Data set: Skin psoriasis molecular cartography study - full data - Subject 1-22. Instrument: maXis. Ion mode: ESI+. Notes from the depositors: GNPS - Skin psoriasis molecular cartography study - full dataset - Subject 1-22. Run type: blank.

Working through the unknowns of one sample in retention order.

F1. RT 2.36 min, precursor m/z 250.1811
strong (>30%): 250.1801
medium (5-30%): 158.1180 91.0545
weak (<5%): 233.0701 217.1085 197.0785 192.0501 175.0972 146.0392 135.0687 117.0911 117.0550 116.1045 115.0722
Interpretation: C15H24NO2+; most likely C15H23NO2 as [M+H]+. No structure assigned. Confidence 0.81.
Peak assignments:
- 91.0545 C7H7+
- 117.0911 C6H13O2+
- 135.0687 C8H9NO+•
- 158.1180 C8H16NO2+ (C7H8 lost)
- 250.1801 precursor

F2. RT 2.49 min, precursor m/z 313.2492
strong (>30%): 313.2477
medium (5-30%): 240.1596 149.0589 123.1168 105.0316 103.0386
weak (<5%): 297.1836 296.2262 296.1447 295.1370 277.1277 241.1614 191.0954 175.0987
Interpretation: Small ions: 123.1168 C9H15+, 103.0386 C4H7O3+.

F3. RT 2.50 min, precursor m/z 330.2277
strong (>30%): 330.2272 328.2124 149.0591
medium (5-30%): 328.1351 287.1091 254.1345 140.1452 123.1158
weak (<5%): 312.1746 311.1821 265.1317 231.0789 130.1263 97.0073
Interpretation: Best ion formula, uncertain: C17H32NO5+.
